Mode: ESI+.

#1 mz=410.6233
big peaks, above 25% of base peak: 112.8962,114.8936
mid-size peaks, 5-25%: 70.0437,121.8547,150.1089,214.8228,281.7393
Reads as inorganic or metal-containing ion. This scan alone may not settle the call. Eluted at 22.9 min. Energy setting: 35.

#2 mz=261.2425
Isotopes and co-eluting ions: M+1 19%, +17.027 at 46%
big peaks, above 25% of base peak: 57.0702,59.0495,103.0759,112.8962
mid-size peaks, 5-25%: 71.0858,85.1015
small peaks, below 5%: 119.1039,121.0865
Likely formula C15H32O3 ([M+H]+, ion C15H33O3+). Class: Organooxygen compounds. Eluted at 23.0 min. Energy setting: 35.
Possible structures for C15H32O3 [M+H]+ (probability): 1-[2-(2-methoxyethoxy)ethoxy]decane, CCCCCCCCCCOCCOCCOC (45%) | something else (55%)
Assigned peaks: 57.0702 = C4H9+ | 59.0495 = C3H7O+ | 71.0858 = C5H11+ | 85.1015 = C6H13+ | 103.0759 = C5H11O2+ | 121.0865 = C5H13O3+

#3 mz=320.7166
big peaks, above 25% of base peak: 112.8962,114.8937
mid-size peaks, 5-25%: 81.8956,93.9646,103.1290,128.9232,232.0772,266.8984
Reads as inorganic or metal-containing ion. Eluted at 23.0 min. Energy setting: 35.

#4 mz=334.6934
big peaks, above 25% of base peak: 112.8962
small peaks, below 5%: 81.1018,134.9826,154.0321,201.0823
Reads as inorganic or metal-containing ion. Eluted at 22.9 min. Energy setting: 35.

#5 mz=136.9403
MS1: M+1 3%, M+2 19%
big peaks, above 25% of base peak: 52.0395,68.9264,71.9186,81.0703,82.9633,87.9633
Reads as inorganic or metal-containing ion. Eluted at 23.0 min. Energy setting: 35.

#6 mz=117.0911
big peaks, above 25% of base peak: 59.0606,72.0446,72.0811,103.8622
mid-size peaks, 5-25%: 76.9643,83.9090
Ion formula probably C6H13O2+. Some main peaks are unassigned, so the spectrum may be mixed. Eluted at 22.9 min. Energy setting: 35.

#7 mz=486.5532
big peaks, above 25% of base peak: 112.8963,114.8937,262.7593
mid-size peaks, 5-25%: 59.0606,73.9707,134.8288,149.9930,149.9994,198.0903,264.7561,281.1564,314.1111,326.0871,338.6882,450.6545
Reads as inorganic or metal-containing ion. Eluted at 23.0 min. Energy setting: 35.

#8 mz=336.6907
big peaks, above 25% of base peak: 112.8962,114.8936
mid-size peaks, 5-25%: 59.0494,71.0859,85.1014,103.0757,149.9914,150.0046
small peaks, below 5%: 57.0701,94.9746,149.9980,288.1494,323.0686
Reads as inorganic or metal-containing ion. Eluted at 23.0 min. Energy setting: 35.

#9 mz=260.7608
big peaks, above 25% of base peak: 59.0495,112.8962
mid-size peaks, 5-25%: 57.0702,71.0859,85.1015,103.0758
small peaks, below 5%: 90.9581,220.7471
No confident formula. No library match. The spectrum may be mixed. Eluted at 23.0 min. Energy setting: 35.

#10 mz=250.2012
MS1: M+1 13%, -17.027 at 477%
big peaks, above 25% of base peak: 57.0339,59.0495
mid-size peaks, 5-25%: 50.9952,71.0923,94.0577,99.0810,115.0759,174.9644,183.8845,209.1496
Ion formula probably C12H28NO4+. Eluted at 23.0 min. Energy setting: 35.
Possible structures for C12H24O4 [M+NH4]+ (probability): C=CCOCC(C)OCC(C)OCC(C)O (31%) | 2-[2-(2-prop-2-enoxypropoxy)propoxy]propan-1-ol, C=CCOC(C)COC(C)COC(C)CO (5%) | something else (64%)
Assigned peaks: 57.0339 = C3H5O+ | 59.0495 = C3H7O+ | 99.0810 = C6H11O+ | 115.0759 = C6H11O2+

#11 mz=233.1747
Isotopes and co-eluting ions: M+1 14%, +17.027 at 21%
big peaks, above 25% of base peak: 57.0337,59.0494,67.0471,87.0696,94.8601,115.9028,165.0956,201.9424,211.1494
Ion formula probably C12H25O4+. Some main peaks are unassigned, so the spectrum may be mixed. Eluted at 23.0 min. Energy setting: 35.

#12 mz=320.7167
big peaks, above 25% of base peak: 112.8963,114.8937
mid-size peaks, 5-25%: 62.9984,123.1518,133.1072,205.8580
Reads as inorganic or metal-containing ion. Eluted at 22.9 min. Energy setting: 35.

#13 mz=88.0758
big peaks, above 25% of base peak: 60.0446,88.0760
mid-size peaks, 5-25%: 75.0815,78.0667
Likely formula C4H9NO ([M+H]+, ion C4H10NO+). Eluted at 23.0 min. Energy setting: 35.
Possible structures for C4H9NO [M+H]+ (probability): N-ethylacetamide, CCNC(C)=O (30%) | Butyramide, CCCC(N)=O (7%) | something else (63%)
Assigned peaks: 60.0446 = C2H6NO+ (loss of C2H4) | 88.0760 = C4H10NO+ (precursor)

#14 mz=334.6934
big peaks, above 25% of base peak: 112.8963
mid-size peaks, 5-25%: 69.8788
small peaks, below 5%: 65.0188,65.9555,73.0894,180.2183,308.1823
Reads as inorganic or metal-containing ion. Eluted at 23.0 min. Energy setting: 35.

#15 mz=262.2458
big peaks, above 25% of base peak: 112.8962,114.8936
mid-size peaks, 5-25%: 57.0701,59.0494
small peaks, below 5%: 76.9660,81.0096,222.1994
The ion is C15H33O3+. What was isolated is the M+1 isotope of that ion. The spectrum may be mixed. Eluted at 23.0 min. Energy setting: 35.

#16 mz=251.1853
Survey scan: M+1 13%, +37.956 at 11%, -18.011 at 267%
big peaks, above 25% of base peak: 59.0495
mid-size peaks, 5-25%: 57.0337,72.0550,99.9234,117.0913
Tentatively Tetrapropylene glycol, CC(O)COC(C)COC(C)COC(C)CO (C12H26O5, [M+H]+). Class: Organooxygen compounds. Eluted at 23.0 min. Energy setting: 35.
Possible structures for C12H26O5 [M+H]+ (probability): Tetrapropylene glycol, CC(O)COC(C)COC(C)COC(C)CO (52%) | CC(O)COC(C)COCC(C)OCC(C)O (6%) | 1-[2-[2-(2-hydroxypropoxy)propoxy]propoxy]propan-2-ol, CC(O)COCC(C)OCC(C)OCC(C)O (5%) | CC(O)COCC(C)OC(C)COCC(C)O (5%) | 3-[3-[3-(3-hydroxypropoxy)propoxy]propoxy]propan-1-ol, OCCCOCCCOCCCOCCCO (5%) | something else (27%)
Assigned peaks: 57.0337 = C3H5O+ | 59.0495 = C3H7O+ | 117.0913 = C6H13O2+

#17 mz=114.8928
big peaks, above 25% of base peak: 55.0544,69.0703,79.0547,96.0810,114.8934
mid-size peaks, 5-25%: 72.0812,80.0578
No confident formula. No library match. Eluted at 23.0 min. Energy setting: 35.

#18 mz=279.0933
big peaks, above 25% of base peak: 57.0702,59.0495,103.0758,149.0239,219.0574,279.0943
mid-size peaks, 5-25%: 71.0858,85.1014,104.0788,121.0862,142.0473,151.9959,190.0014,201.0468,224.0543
Ion formula probably C18H16OP+. The spectrum may be mixed. Eluted at 22.9 min. Energy setting: 35.

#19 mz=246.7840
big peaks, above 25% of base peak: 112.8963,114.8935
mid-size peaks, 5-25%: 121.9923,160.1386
Reads as inorganic or metal-containing ion. Eluted at 23.0 min. Energy setting: 35.

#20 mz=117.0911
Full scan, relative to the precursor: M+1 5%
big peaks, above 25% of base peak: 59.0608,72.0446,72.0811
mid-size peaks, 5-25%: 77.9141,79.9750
Likely formula C6H12O2 ([M+H]+, ion C6H13O2+). Some main peaks are unassigned, so the spectrum may be mixed. Eluted at 23.0 min. Energy setting: 35.

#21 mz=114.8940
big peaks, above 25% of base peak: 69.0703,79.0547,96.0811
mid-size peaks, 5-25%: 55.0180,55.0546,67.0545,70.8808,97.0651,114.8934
No confident formula. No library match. Eluted at 22.9 min. Energy setting: 35.

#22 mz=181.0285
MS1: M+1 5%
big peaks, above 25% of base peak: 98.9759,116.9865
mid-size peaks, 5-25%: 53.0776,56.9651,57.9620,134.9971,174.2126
Reads as inorganic or metal-containing ion. Eluted at 23.0 min. Energy setting: 35.

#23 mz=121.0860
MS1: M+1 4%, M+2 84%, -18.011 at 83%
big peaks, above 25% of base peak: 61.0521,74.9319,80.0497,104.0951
Likely formula C5H12O3 ([M+H]+, ion C5H13O3+). Some main peaks are unassigned, so the spectrum may be mixed. Eluted at 22.9 min. Energy setting: 35.

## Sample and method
Organism or sample type: Vibrio cholerae
Instrument: Thermo Fusion Orbitrap
Strain: N16961 background
Material: bacterial cells
Method: hilic pos
Sample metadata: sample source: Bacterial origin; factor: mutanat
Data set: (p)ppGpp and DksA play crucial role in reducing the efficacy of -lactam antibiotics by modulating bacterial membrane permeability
